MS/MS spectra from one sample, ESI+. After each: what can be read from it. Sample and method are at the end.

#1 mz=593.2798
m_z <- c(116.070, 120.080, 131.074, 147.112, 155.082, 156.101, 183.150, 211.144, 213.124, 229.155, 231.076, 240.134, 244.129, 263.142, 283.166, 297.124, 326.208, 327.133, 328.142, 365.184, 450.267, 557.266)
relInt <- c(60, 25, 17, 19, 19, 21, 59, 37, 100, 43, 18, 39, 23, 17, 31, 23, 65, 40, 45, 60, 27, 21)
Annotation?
Small ions: 116.070 C5H10NO2+. RT 357 s.

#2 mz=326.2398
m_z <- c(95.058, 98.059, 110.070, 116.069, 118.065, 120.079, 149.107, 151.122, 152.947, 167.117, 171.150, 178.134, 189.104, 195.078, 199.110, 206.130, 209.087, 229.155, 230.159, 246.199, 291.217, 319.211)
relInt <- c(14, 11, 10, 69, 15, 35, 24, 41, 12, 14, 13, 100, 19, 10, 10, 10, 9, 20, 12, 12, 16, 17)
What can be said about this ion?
Small ions: 116.069 C5H10NO2+. RT 363 s.

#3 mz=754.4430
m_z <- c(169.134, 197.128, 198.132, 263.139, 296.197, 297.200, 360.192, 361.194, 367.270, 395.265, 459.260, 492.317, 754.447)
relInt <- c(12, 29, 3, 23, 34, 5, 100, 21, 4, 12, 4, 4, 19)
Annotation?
Likely formula C39H59N7O8 ([M+H]+, ion C39H60N7O8+). (p = 0.89). RT 360 s.
Annotated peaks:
  754.447 precursor
  197.128 C10H17N2O2+
  169.134 C9H17N2O+
Ranked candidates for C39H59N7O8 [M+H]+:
  CC(C)C(N)C(=O)N1CCCC1C(=O)NC(C(=O)NC(C(=O)N1CCCC1C(=O)N1CCCC1C(=O)NC(Cc1ccccc1)C(=O)O)C(C)C)C(C)C (in silico), p=0.12
  not listed, p=0.88

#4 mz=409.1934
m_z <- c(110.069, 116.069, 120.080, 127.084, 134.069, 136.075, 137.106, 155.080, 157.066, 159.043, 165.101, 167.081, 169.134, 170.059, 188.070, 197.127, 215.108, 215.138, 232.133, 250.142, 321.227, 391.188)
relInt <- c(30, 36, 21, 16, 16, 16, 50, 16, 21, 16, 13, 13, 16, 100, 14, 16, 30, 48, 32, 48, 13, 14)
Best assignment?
Likely formula C20H28N2O7 ([M+H]+, ion C20H29N2O7+). This scan alone may not settle the call. (p = 0.76). RT 362 s.
Annotated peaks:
  391.188 C20H27N2O6+ loss of H2O
  250.142 C14H20NO3+ loss of C6H9NO4
  232.133 C14H18NO2+ loss of C6H11NO5
  215.138 C10H19N2O3+ loss of C10H10O4
  215.108 C14H15O2+ loss of C6H14N2O5
  197.127 C10H17N2O2+
  188.070 C11H10NO2+
  170.059 C11H8NO+
  169.134 C9H17N2O+
  167.081 C8H11N2O2+
  165.101 C9H13N2O+
  159.043 C10H7O2+
  157.066 C11H9O+
  155.080 C7H11N2O2+
  137.106 C8H13N2+
  136.075 C8H10NO+
  127.084 C6H11N2O+
  116.069 C5H10NO2+

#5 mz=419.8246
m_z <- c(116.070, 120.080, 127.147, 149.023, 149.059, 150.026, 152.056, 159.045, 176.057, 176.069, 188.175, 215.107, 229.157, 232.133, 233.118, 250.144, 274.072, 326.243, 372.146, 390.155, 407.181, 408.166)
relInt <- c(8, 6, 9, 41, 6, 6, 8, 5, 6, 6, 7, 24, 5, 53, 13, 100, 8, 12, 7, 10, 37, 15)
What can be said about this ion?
Small ions: 127.147 C9H19+, 116.070 C5H10NO2+. RT 352 s.

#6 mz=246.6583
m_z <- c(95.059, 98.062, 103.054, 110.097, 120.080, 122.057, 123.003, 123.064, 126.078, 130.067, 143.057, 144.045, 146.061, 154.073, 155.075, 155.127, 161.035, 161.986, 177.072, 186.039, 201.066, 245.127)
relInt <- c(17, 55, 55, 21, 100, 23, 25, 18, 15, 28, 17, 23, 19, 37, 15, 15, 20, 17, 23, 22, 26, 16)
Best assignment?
Unassigned. RT 348 s.

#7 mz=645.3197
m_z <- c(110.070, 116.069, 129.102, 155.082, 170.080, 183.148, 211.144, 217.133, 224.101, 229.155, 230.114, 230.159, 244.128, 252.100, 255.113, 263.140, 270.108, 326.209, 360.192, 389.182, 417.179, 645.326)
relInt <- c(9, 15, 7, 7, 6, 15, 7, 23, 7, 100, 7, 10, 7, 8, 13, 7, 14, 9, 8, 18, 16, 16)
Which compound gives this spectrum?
Small ions: 116.069 C5H10NO2+. RT 349 s.

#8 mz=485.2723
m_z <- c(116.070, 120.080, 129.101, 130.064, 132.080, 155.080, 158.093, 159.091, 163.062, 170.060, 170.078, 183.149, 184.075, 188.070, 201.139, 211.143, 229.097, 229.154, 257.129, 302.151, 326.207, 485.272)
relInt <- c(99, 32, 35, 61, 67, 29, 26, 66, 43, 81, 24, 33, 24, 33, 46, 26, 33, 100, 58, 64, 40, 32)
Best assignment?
Likely formula C26H36N4O5 ([M+H]+, ion C26H37N4O5+). (p = 0.83). RT 354 s.
Annotated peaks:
  485.272 precursor
  302.151 C16H20N3O3+ loss of C10H17NO2
  229.154 C11H21N2O3+
  211.143 C11H19N2O2+
  201.139 C13H17N2+
  188.070 C11H10NO2+
  184.075 C12H10NO+
  183.149 C10H19N2O+
  170.060 C11H8NO+
  159.091 C10H11N2+
  155.080 C7H11N2O2+
  132.080 C9H10N+
  130.064 C9H8N+
  129.101 C6H13N2O+
  116.070 C5H10NO2+

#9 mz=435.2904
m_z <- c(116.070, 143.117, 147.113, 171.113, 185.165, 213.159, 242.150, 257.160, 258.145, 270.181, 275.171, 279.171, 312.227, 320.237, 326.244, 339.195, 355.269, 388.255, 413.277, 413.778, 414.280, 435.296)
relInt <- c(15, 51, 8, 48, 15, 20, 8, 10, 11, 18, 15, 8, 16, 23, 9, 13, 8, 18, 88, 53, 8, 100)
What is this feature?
Small ions: 116.070 C5H10NO2+. RT 355 s.

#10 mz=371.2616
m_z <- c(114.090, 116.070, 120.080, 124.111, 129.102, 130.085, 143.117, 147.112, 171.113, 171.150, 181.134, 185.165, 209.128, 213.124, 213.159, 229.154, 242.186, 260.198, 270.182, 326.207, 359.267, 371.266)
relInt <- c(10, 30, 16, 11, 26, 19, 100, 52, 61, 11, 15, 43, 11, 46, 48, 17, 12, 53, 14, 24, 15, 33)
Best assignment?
Losses from the precursor: C2H7N to 326.207. Small ions: 171.150 C9H19N2O+, 116.070 C5H10NO2+. Ranked ion formulas (unconfirmed): C18H35N4O4+ 0.19. RT 351 s.

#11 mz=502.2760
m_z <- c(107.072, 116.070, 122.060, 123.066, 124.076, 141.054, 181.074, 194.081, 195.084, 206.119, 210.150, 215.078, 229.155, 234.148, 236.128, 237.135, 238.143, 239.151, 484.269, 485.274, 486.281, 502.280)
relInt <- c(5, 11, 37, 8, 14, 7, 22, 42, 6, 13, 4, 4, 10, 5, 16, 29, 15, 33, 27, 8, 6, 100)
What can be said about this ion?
Losses from the precursor: H2O to 484.269. Ranked ion formulas (unconfirmed): C28H40NO7+ 0.74. Under C28H40NO7+: peaks explained: 484.269 C28H38NO6+, 238.143 C13H20NO3+, 236.128 C13H18NO3+, 234.148 C14H20NO2+, 229.155 C16H21O+, 210.150 C12H20NO2+, 206.119 C12H16NO2+, 194.081 C10H12NO3+, 141.054 C7H9O3+, 124.076 C7H10NO+, 123.066 C4H11O4+, 122.060 C7H8NO+, 116.070 C5H10NO2+. RT 352 s.

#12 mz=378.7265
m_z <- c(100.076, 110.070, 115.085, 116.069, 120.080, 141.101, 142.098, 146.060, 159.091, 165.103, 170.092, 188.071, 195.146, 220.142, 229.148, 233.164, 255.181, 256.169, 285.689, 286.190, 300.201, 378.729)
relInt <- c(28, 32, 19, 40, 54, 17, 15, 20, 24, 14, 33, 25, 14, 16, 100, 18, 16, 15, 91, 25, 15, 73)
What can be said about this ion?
Small ions: 116.069 C5H10NO2+, 115.085 C5H11N2O+. RT 350 s.

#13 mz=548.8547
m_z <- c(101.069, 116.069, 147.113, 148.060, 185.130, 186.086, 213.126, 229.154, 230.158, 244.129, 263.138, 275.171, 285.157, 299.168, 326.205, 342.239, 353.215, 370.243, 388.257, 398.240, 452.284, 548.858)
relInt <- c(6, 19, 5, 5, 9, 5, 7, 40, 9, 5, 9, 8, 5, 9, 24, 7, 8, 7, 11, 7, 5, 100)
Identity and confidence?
Small ions: 116.069 C5H10NO2+, 101.069 C4H9N2O+. RT 361 s.

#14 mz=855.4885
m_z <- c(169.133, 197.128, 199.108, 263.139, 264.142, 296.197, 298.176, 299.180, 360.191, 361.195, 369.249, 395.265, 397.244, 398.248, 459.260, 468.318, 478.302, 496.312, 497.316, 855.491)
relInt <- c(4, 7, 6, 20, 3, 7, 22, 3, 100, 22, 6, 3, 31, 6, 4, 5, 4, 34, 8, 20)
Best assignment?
[M+H]+ of C43H66N8O10; a weak lead is CC(C)C(NC(=O)C(NC(=O)C1CCCN1C(=O)C(N)C(C)O)C(C)C)C(=O)NC(C(=O)N1CCCC1C(=O)N1CCCC1C(=O)NC(Cc1ccccc1)C(=O)O)C(C)C or something close to it. Likely class: Polypeptides. (p = 0.62). RT 359 s.
Annotated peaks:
  855.491 precursor
  199.108 C9H15N2O3+
  197.128 C10H17N2O2+
Ranked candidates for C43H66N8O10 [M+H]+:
  CC(C)C(NC(=O)C(NC(=O)C1CCCN1C(=O)C(N)C(C)O)C(C)C)C(=O)NC(C(=O)N1CCCC1C(=O)N1CCCC1C(=O)NC(Cc1ccccc1)C(=O)O)C(C)C, p=0.62
  not listed, p=0.38

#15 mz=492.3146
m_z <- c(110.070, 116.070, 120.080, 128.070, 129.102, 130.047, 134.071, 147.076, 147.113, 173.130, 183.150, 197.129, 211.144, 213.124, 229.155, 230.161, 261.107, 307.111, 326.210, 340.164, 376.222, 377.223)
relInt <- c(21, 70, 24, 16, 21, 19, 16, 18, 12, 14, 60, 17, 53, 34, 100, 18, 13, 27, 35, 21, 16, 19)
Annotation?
Small ions: 116.070 C5H10NO2+. RT 348 s.

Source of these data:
Organism or sample type: Photorhabdus or Xenorhabdus
Mass spectrometer: impact
Preparation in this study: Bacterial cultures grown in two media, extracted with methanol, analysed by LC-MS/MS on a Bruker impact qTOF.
Extract: methanol
Material: bacterial culture extract
Method: Bruker impact qTOF LC-MS/MS
Title: PhotoXeno Thai screen
MassIVE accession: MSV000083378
